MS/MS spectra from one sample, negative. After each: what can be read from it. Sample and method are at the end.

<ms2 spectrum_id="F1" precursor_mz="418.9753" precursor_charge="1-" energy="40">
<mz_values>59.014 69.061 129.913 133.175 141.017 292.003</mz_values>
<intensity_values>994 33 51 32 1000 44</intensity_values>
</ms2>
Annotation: Probably not a sample metabolite as such: salt cluster ion, C10H15O10Na2K2-. Confidence 0.64. RT 1.5 min.

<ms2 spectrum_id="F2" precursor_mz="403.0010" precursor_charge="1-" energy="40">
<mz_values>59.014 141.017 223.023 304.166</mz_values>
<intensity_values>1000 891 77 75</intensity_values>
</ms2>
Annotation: Probably not a sample metabolite as such: salt cluster ion, C8H15O12PNa3-. Confidence 0.97. RT 1.5 min.

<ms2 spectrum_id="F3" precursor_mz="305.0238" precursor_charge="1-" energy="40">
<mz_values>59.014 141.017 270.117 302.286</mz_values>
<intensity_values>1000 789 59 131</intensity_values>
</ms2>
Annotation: Probably not a sample metabolite as such: salt cluster ion, C8H12O8Na3-. Confidence 0.96. RT 1.5 min.

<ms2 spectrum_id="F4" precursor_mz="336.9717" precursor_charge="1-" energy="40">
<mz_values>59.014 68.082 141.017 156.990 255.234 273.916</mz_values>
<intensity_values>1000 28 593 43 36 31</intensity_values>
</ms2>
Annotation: Probably not a sample metabolite as such: salt cluster ion, C8H12O8NaK2-. Confidence 0.82. RT 1.5 min.

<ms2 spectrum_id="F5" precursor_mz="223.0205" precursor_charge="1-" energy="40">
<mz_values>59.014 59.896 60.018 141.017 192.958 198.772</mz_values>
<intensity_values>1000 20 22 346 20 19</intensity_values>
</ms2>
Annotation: Probably not a sample metabolite as such: salt cluster ion, C6H9O6Na2-. Confidence 0.97. RT 1.5 min.

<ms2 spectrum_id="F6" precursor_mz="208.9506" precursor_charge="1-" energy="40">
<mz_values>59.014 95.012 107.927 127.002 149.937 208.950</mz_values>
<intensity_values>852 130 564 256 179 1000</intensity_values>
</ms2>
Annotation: Likely inorganic or metal-containing ion. This scan alone may not settle the call. Confidence 0.78. RT 1.5 min.

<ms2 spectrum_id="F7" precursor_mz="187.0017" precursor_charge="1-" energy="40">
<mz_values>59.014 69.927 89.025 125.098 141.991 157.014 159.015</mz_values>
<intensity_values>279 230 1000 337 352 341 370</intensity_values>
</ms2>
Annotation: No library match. Formula: undetermined. Losses from the precursor: H3PO4 to 89.025. RT 1.5 min.

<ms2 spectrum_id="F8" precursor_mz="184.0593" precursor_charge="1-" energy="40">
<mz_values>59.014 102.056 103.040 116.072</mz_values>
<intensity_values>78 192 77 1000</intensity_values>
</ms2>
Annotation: Ion formula probably C6H11NNaO4-. Another ion of the same compound would help confirm this. Confidence 0.69. RT 1.5 min.
Peaks:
- 59.014 C2H3O2-
- 102.056 C4H8NO2-
- 103.040 C4H7O3-
- 116.072 C5H10NO2-

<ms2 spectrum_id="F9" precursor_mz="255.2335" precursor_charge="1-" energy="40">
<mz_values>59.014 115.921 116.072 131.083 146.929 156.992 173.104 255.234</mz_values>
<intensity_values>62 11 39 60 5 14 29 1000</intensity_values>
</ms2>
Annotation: C16H31O2-; most likely C16H32O2 as [M-H]-. No structure assigned. RT 1.5 min.

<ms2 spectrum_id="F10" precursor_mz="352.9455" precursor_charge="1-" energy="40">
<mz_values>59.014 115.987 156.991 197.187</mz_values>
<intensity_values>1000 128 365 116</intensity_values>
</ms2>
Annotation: Probably not a sample metabolite as such: salt cluster ion, C6H12O10PK2-. This scan alone may not settle the call. Confidence 0.91. RT 1.6 min.

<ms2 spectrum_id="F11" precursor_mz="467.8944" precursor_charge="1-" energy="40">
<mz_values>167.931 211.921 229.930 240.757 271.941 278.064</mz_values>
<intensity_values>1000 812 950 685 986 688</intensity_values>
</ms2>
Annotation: Likely inorganic or metal-containing ion. Confidence 0.65. RT 1.6 min.

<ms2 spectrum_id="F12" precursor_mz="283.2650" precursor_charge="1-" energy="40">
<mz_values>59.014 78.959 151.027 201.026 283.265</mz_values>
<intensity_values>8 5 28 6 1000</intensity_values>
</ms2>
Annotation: C18H35O2-; most likely C18H36O2 as [M-H]-. No structure assigned. RT 1.6 min.

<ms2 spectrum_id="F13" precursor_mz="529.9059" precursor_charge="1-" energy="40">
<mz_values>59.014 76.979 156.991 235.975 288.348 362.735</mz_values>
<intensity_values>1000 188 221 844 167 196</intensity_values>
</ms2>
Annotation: Probably not a sample metabolite as such: salt cluster ion, C6H11NO16P2Na5-. Confidence 0.69. RT 1.6 min.

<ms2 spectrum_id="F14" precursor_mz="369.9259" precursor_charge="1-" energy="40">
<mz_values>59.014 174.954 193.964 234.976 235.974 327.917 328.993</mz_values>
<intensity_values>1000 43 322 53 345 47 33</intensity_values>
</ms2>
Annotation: Likely inorganic or metal-containing ion. Confidence 0.80. RT 1.6 min.

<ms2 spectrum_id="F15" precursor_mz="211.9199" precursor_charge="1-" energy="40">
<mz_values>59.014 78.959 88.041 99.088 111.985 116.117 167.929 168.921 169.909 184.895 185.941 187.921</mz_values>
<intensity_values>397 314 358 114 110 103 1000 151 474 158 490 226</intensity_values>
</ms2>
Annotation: Likely inorganic or metal-containing ion. Confidence 0.80. The spectrum may be mixed. RT 1.6 min.

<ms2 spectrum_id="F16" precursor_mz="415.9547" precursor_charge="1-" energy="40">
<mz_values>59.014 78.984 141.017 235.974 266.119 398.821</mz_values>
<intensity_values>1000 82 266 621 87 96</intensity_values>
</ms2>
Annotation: Probably not a sample metabolite as such: salt cluster ion, C8H14NO10PNaK2-. Confidence 0.92. RT 1.6 min.

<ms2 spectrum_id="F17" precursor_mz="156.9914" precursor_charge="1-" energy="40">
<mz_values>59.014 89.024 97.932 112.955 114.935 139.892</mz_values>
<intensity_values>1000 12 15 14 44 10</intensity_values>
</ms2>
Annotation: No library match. Formula: undetermined. Losses from the precursor: H3PO4 to 59.014. RT 1.6 min.

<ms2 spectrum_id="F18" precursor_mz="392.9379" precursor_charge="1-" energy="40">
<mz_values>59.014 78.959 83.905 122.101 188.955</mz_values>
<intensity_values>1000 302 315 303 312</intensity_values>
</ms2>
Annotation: Probably not a sample metabolite as such: salt cluster ion, C6H13O11PNaK2-. This scan alone may not settle the call. Confidence 0.92. RT 1.6 min.

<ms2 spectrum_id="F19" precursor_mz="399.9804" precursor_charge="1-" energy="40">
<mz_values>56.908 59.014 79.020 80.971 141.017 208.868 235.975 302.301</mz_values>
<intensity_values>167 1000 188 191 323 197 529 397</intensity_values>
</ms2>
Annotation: Probably not a sample metabolite as such: salt cluster ion, C8H14NO10PNa2K-. Confidence 0.83. RT 1.6 min.

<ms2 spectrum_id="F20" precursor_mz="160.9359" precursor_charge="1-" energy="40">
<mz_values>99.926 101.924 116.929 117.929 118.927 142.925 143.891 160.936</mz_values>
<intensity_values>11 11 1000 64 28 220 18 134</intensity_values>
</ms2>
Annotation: Likely inorganic or metal-containing ion. Confidence 0.80. RT 1.6 min.

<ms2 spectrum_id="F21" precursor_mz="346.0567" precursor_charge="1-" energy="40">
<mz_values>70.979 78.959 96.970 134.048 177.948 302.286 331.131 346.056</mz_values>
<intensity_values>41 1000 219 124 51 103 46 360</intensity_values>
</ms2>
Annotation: [M-H]- of C10H14N5O7P, probably adenosine 5'-monophosphate, Nc1ncnc2c1ncn2C1OC(COP(=O)(O)O)C(O)C1O. Class: Purine nucleotides. Confidence 0.84. RT 1.6 min.
Peaks:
- 78.959 O3P- metaphosphate
- 96.970 H2O4P- dihydrogen phosphate
- 134.048 C5H4N5- deprotonated adenine
- 346.056 precursor
Structure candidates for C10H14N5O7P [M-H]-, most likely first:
- 0.84 adenosine 5'-monophosphate, Nc1ncnc2c1ncn2C1OC(COP(=O)(O)O)C(O)C1O
- 0.16 none of these

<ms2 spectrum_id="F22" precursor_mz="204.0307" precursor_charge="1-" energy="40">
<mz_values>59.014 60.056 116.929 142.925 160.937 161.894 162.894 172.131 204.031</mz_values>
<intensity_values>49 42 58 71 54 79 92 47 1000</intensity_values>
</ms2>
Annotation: Likely inorganic or metal-containing ion. Confidence 0.80. RT 1.6 min.

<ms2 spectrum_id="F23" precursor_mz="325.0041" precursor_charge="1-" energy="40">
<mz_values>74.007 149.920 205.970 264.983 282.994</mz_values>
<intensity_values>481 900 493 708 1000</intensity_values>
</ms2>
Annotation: Likely inorganic or metal-containing ion. Confidence 0.80. RT 1.6 min.

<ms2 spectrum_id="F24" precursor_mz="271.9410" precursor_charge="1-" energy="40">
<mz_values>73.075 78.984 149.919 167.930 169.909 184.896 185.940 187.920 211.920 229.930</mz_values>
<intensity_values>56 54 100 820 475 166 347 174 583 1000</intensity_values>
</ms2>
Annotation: Likely inorganic or metal-containing ion. Confidence 0.80. RT 1.7 min.

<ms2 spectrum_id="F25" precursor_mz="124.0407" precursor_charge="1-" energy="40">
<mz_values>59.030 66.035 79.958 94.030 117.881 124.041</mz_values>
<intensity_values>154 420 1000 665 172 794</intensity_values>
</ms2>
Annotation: Composition C6H6NO2-; not identified further. This scan alone may not settle the call. RT 1.7 min.

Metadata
Sample origin: Mus musculus
Mass spectrometer: Thermo Q Exactive HF hybrid Orbitrap
Material: anterior cingulate cortex
Genotype: Shank3b knockout
Sample metadata: sample source: Anterior Cingulate Cortex; treatment: KO; chromatography: Reversed phase; Thermo Hypersil GOLD aQ (100 x 2.1mm,1.9um)
Data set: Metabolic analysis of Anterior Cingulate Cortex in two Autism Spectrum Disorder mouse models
